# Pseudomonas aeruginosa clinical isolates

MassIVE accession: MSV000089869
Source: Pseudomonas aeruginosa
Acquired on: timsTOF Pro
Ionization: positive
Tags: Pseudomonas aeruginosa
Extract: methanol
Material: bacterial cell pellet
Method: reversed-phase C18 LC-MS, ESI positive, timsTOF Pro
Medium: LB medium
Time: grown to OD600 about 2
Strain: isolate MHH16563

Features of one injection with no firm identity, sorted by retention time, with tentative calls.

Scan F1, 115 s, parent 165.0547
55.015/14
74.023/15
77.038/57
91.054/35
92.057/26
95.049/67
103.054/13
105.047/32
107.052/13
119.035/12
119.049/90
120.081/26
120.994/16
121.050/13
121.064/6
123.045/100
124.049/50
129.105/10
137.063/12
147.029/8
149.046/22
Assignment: Losses from the precursor: C2H2O to 123.045, CH2O2 to 119.049, C2H2O3 to 91.054. By mass alone: 123.045 C7H7O2+, 103.054 C8H7+, 91.054 C7H7+. No confident formula. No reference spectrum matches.

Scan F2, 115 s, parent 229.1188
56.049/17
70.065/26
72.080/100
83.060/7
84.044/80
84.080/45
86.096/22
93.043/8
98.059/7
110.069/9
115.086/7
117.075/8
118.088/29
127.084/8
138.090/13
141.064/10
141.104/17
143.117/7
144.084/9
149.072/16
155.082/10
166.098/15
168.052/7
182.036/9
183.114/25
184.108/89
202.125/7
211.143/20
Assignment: Ion formula C10H17N2O4+; adduct and structure open. This scan alone may not settle the call.

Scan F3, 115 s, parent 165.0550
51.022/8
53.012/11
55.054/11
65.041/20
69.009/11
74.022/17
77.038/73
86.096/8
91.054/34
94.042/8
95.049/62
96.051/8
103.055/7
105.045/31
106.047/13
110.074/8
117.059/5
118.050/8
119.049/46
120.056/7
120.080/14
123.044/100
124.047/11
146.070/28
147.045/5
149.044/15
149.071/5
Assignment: Losses from the precursor: C2H2O to 123.044, CH2O2 to 119.049, C2H2O3 to 91.054. By mass alone: 123.044 C7H7O2+, 120.056 C6H6N3+, 105.045 C6H5N2+, 103.055 C8H7+, 95.049 C6H7O+, 91.054 C7H7+, 86.096 C5H12N+, 55.054 C4H7+. No confident formula. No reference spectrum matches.

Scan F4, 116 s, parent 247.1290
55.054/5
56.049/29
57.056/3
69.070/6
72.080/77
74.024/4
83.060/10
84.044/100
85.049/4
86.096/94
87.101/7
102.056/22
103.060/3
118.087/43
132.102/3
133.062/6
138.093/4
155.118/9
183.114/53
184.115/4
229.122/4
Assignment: [M+H]+ of C10H18N2O5; a weak lead is H-glu-val-oh, CC(C)C(NC(=O)C(N)CCC(=O)O)C(=O)O or something close to it.
Structure candidates for C10H18N2O5 [M+H]+, most likely first: H-glu-val-oh, CC(C)C(NC(=O)C(N)CCC(=O)O)C(=O)O (0.42); gamma-glutamylvaline, CC(C)C(NC(=O)CCC(N)C(=O)O)C(=O)O (0.05); other (0.53)
Fragment ions: 55.054: C4H7+; 56.049: C3H6N+; 69.070: C5H9+; 72.080: C4H10N+; 74.024: C2H4NO2+; 83.060: C4H7N2+; 84.044: C4H6NO+; 86.096: C5H12N+; 102.056: C4H8NO2+; 118.087: C5H12NO2+; 133.062: C4H9N2O3+; 155.118: C8H15N2O+ loss of C2H4O4; 183.114: C9H15N2O2+ loss of CH2O2 + H2O

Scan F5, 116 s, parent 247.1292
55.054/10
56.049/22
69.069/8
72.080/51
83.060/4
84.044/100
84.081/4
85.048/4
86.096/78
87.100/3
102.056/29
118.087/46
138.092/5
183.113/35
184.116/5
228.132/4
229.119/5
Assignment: [M+H]+ of C10H18N2O5; a weak lead is H-glu-val-oh, CC(C)C(NC(=O)C(N)CCC(=O)O)C(=O)O or something close to it.
Structure candidates for C10H18N2O5 [M+H]+, most likely first: H-glu-val-oh, CC(C)C(NC(=O)C(N)CCC(=O)O)C(=O)O (0.42); gamma-glutamylvaline, CC(C)C(NC(=O)CCC(N)C(=O)O)C(=O)O (0.05); other (0.53)
Fragment ions: 55.054: C4H7+; 56.049: C3H6N+; 69.069: C5H9+; 72.080: C4H10N+; 83.060: C4H7N2+; 84.044: C4H6NO+; 86.096: C5H12N+; 102.056: C4H8NO2+; 118.087: C5H12NO2+; 138.092: C8H12NO+; 183.113: C9H15N2O2+ loss of CH2O2 + H2O; 229.119: C10H17N2O4+ loss of H2O

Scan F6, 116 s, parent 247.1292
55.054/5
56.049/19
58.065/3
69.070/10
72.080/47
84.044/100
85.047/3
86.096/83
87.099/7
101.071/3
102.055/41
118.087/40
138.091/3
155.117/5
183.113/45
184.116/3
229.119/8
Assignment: [M+H]+ of C10H18N2O5; a weak lead is H-glu-val-oh, CC(C)C(NC(=O)C(N)CCC(=O)O)C(=O)O or something close to it. Class: Carboxylic acids and derivatives.
Structure candidates for C10H18N2O5 [M+H]+, most likely first: H-glu-val-oh, CC(C)C(NC(=O)C(N)CCC(=O)O)C(=O)O (0.42); gamma-glutamylvaline, CC(C)C(NC(=O)CCC(N)C(=O)O)C(=O)O (0.05); other (0.53)
Fragment ions: 55.054: C4H7+; 56.049: C3H6N+; 69.070: C5H9+; 72.080: C4H10N+; 84.044: C4H6NO+; 86.096: C5H12N+; 102.055: C4H8NO2+; 118.087: C5H12NO2+; 183.113: C9H15N2O2+ loss of CH2O2 + H2O; 229.119: C10H17N2O4+ loss of H2O

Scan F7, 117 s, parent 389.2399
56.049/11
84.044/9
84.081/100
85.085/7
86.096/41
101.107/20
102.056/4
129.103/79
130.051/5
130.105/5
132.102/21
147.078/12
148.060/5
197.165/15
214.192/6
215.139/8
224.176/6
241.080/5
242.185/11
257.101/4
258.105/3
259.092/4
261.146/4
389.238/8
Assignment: [M+H]+ of C17H32N4O6; a weak lead is Lys-Ile-Glu, CCC(C)C(NC(=O)C(N)CCCCN)C(=O)NC(CCC(=O)O)C(=O)O or something close to it. Class: Polypeptides.
Structure candidates for C17H32N4O6 [M+H]+, most likely first: Lys-Ile-Glu, CCC(C)C(NC(=O)C(N)CCCCN)C(=O)NC(CCC(=O)O)C(=O)O (0.29); Lys-Leu-Glu, CC(C)CC(NC(=O)C(N)CCCCN)C(=O)NC(CCC(=O)O)C(=O)O (0.09); other (0.62)
Fragment ions: 56.049: C3H6N+; 84.044: C4H6NO+; 84.081: C5H10N+; 86.096: C5H12N+; 101.107: C5H13N2+; 102.056: C4H8NO2+; 129.103: C6H13N2O+; 130.051: C5H8NO3+; 132.102: C6H14NO2+; 147.078: C5H11N2O3+; 148.060: C5H10NO4+; 197.165: C11H21N2O+; 214.192: C11H24N3O+; 215.139: C10H19N2O3+; 224.176: C12H22N3O+; 259.092: C10H15N2O6+; 389.238: C17H33N4O6+ (precursor)

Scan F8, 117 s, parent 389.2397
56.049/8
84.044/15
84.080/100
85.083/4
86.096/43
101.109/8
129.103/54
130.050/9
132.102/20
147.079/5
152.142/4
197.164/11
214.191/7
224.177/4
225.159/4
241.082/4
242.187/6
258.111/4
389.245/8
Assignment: [M+H]+ of C17H32N4O6; a weak lead is Lys-Ile-Glu, CCC(C)C(NC(=O)C(N)CCCCN)C(=O)NC(CCC(=O)O)C(=O)O or something close to it.
Structure candidates for C17H32N4O6 [M+H]+, most likely first: Lys-Ile-Glu, CCC(C)C(NC(=O)C(N)CCCCN)C(=O)NC(CCC(=O)O)C(=O)O (0.29); Lys-Leu-Glu, CC(C)CC(NC(=O)C(N)CCCCN)C(=O)NC(CCC(=O)O)C(=O)O (0.09); other (0.62)
Fragment ions: 56.049: C3H6N+; 84.044: C4H6NO+; 84.080: C5H10N+; 86.096: C5H12N+; 101.109: C5H13N2+; 129.103: C6H13N2O+; 130.050: C5H8NO3+; 132.102: C6H14NO2+; 197.164: C11H21N2O+; 214.191: C11H24N3O+; 242.187: C12H24N3O2+; 389.245: C17H33N4O6+ (precursor)

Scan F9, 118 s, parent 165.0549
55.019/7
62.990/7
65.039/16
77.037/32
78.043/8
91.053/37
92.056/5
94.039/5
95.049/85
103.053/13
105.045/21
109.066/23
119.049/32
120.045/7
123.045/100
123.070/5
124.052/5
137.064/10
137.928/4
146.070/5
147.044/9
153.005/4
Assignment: Ion formula C9H9O3+; adduct and structure open. This scan alone may not settle the call.
Fragment ions: 55.019: C3H3O+; 65.039: C5H5+; 91.053: C7H7+ loss of C2H2O3; 95.049: C6H7O+ loss of C3H2O2; 119.049: C8H7O+ loss of CH2O2; 123.045: C7H7O2+ loss of C2H2O; 147.044: C9H7O2+ loss of H2O

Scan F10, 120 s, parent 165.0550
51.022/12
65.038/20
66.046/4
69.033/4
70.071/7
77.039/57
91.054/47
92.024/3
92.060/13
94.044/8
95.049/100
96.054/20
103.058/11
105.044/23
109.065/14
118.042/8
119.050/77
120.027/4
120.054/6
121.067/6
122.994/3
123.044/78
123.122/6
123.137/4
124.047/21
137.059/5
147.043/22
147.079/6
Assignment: Ion formula C9H9O3+; adduct and structure open. This scan alone may not settle the call.
Fragment ions: 51.022: C4H3+; 77.039: C6H5+ loss of C3H4O3; 91.054: C7H7+ loss of C2H2O3; 95.049: C6H7O+ loss of C3H2O2; 109.065: C7H9O+ loss of C2O2; 119.050: C8H7O+ loss of CH2O2; 123.044: C7H7O2+ loss of C2H2O

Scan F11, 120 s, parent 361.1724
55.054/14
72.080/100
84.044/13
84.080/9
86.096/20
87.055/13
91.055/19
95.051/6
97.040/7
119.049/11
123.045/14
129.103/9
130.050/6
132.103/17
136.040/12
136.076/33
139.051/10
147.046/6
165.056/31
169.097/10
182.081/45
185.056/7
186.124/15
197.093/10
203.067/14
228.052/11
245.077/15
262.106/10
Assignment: [M+H]+ of C14H24N4O7; a weak lead is Val-Asn-Glu, CC(C)C(N)C(=O)NC(CC(N)=O)C(=O)NC(CCC(=O)O)C(=O)O or something close to it.
Structure candidates for C14H24N4O7 [M+H]+, most likely first: Val-Asn-Glu, CC(C)C(N)C(=O)NC(CC(N)=O)C(=O)NC(CCC(=O)O)C(=O)O (0.42); other (0.58)
Fragment ions: 55.054: C4H7+; 72.080: C4H10N+; 84.044: C4H6NO+; 86.096: C5H12N+; 87.055: C3H7N2O+; 91.055: C7H7+; 97.040: C4H5N2O+; 119.049: C8H7O+; 123.045: C7H7O2+; 129.103: C6H13N2O+; 130.050: C5H8NO3+; 132.103: C6H14NO2+; 136.040: C7H6NO2+; 136.076: C8H10NO+; 139.051: C6H7N2O2+; 165.056: C9H9O3+; 169.097: C8H13N2O2+; 182.081: C9H12NO3+; 185.056: C7H9N2O4+; 186.124: C8H16N3O2+; 197.093: C9H13N2O3+; 203.067: C7H11N2O5+; 245.077: C9H13N2O6+

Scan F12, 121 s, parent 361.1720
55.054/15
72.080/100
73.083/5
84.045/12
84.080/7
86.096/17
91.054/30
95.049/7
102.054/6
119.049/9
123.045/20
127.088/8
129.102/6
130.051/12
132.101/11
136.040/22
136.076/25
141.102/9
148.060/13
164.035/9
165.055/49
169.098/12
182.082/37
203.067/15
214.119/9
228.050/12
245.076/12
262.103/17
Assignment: [M+H]+ of C14H24N4O7; a weak lead is Val-Asn-Glu, CC(C)C(N)C(=O)NC(CC(N)=O)C(=O)NC(CCC(=O)O)C(=O)O or something close to it.
Structure candidates for C14H24N4O7 [M+H]+, most likely first: Val-Asn-Glu, CC(C)C(N)C(=O)NC(CC(N)=O)C(=O)NC(CCC(=O)O)C(=O)O (0.42); other (0.58)
Fragment ions: 55.054: C4H7+; 72.080: C4H10N+; 84.045: C4H6NO+; 84.080: C5H10N+; 86.096: C5H12N+; 91.054: C7H7+; 95.049: C6H7O+; 119.049: C8H7O+; 123.045: C7H7O2+; 127.088: C6H11N2O+; 129.102: C6H13N2O+; 136.040: C7H6NO2+; 136.076: C8H10NO+; 141.102: C7H13N2O+; 148.060: C5H10NO4+; 164.035: C8H6NO3+; 165.055: C9H9O3+; 169.098: C8H13N2O2+; 182.082: C9H12NO3+; 203.067: C7H11N2O5+; 214.119: C9H16N3O3+; 228.050: C9H10NO6+; 262.103: C9H16N3O6+ loss of C5H9NO

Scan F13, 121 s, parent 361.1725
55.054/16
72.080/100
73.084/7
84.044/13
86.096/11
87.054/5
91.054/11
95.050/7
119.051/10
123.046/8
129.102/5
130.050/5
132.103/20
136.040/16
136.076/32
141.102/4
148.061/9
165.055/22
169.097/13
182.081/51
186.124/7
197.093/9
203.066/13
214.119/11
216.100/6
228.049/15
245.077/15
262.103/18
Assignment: [M+H]+ of C14H24N4O7; a weak lead is Val-Asn-Glu, CC(C)C(N)C(=O)NC(CC(N)=O)C(=O)NC(CCC(=O)O)C(=O)O or something close to it.
Structure candidates for C14H24N4O7 [M+H]+, most likely first: Val-Asn-Glu, CC(C)C(N)C(=O)NC(CC(N)=O)C(=O)NC(CCC(=O)O)C(=O)O (0.42); other (0.58)
Fragment ions: 55.054: C4H7+; 72.080: C4H10N+; 84.044: C4H6NO+; 86.096: C5H12N+; 87.054: C3H7N2O+; 91.054: C7H7+; 95.050: C6H7O+; 129.102: C6H13N2O+; 130.050: C5H8NO3+; 132.103: C6H14NO2+; 136.040: C7H6NO2+; 136.076: C8H10NO+; 141.102: C7H13N2O+; 148.061: C5H10NO4+; 165.055: C9H9O3+; 169.097: C8H13N2O2+; 182.081: C9H12NO3+; 186.124: C8H16N3O2+; 197.093: C9H13N2O3+; 214.119: C9H16N3O3+; 228.049: C7H8N4O5+•; 245.077: C9H13N2O6+; 262.103: C9H16N3O6+ loss of C5H9NO

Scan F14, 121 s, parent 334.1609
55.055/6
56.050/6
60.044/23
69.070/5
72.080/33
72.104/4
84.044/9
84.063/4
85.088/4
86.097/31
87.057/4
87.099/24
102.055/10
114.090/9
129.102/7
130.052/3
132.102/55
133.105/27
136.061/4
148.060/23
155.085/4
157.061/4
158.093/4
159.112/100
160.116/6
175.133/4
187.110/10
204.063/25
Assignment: [M+H]+ of C13H23N3O7; a weak lead is Ser-Val-Glu, CC(C)C(NC(=O)C(N)CO)C(=O)NC(CCC(=O)O)C(=O)O or something close to it.
Structure candidates for C13H23N3O7 [M+H]+, most likely first: Ser-Val-Glu, CC(C)C(NC(=O)C(N)CO)C(=O)NC(CCC(=O)O)C(=O)O (0.51); other (0.49)
Fragment ions: 55.055: C4H7+; 56.050: C3H6N+; 60.044: C2H6NO+; 69.070: C5H9+; 72.080: C4H10N+; 84.044: C4H6NO+; 86.097: C5H12N+; 102.055: C4H8NO2+; 129.102: C6H13N2O+; 132.102: C6H14NO2+; 136.061: C4H10NO4+; 159.112: C7H15N2O2+

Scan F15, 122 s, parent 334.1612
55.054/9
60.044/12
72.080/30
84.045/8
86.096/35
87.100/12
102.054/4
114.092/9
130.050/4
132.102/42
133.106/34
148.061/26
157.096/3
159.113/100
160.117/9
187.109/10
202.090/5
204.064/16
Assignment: [M+H]+ of C13H23N3O7; a weak lead is Ser-Val-Glu, CC(C)C(NC(=O)C(N)CO)C(=O)NC(CCC(=O)O)C(=O)O or something close to it.
Structure candidates for C13H23N3O7 [M+H]+, most likely first: Ser-Val-Glu, CC(C)C(NC(=O)C(N)CO)C(=O)NC(CCC(=O)O)C(=O)O (0.52); other (0.48)
Fragment ions: 55.054: C4H7+; 60.044: C2H6NO+; 72.080: C4H10N+; 84.045: C4H6NO+; 86.096: C5H12N+; 102.054: C4H8NO2+; 114.092: C6H12NO+; 130.050: C5H8NO3+; 132.102: C6H14NO2+; 148.061: C5H10NO4+; 159.113: C7H15N2O2+; 187.109: C8H15N2O3+

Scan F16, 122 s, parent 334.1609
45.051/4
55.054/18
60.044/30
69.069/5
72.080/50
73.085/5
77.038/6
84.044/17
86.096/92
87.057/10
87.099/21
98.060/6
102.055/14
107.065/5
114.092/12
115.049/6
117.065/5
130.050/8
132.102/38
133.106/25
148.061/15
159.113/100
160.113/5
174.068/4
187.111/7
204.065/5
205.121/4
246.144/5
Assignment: [M+H]+ of C13H23N3O7; a weak lead is Ser-Val-Glu, CC(C)C(NC(=O)C(N)CO)C(=O)NC(CCC(=O)O)C(=O)O or something close to it. Class: Polypeptides.
Structure candidates for C13H23N3O7 [M+H]+, most likely first: Ser-Val-Glu, CC(C)C(NC(=O)C(N)CO)C(=O)NC(CCC(=O)O)C(=O)O (0.51); other (0.49)
Fragment ions: 55.054: C4H7+; 60.044: C2H6NO+; 69.069: C5H9+; 72.080: C4H10N+; 84.044: C4H6NO+; 86.096: C5H12N+; 98.060: C5H8NO+; 102.055: C4H8NO2+; 114.092: C6H12NO+; 130.050: C5H8NO3+; 132.102: C6H14NO2+; 148.061: C5H10NO4+; 159.113: C7H15N2O2+; 160.113: C11H14N+; 204.065: C11H10NO3+

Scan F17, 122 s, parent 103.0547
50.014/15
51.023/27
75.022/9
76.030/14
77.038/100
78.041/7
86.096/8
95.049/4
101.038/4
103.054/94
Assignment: Ion formula C8H7+; adduct and structure open. This scan alone may not settle the call.
Fragment ions: 51.023: C4H3+ loss of C4H4; 77.038: C6H5+ loss of C2H2; 103.054: C8H7+ (precursor)

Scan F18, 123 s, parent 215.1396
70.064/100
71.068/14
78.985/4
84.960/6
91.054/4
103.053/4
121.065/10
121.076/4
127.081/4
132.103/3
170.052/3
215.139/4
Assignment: C10H19N2O3+; most likely C10H18N2O3 as [M+H]+. No structure assigned. This scan alone may not settle the call.
Structure candidates for C10H18N2O3 [M+H]+, most likely first: H-Pro-Val-OH, CC(C)C(NC(=O)C1CCCN1)C(=O)O (0.13); other (0.87)
Fragment ions: 70.064: C4H8N+; 91.054: C7H7+; 121.065: C8H9O+ loss of C2H10N2O2; 121.076: C7H9N2+ loss of C3H10O3; 215.139: C10H19N2O3+ (precursor)

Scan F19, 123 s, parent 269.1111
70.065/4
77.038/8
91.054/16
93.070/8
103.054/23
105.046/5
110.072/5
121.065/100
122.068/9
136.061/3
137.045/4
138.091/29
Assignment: [M+Na]+ of C10H18N2O5; a weak lead is H-glu-val-oh, CC(C)C(NC(=O)C(N)CCC(=O)O)C(=O)O or something close to it. Class: Carboxylic acids and derivatives. Another ion of the same compound would help confirm this.
Fragment ions: 77.038: C6H5+; 91.054: C7H7+; 93.070: C7H9+; 103.054: C8H7+; 121.065: C8H9O+; 137.045: C4H9O5+; 138.091: C8H12NO+
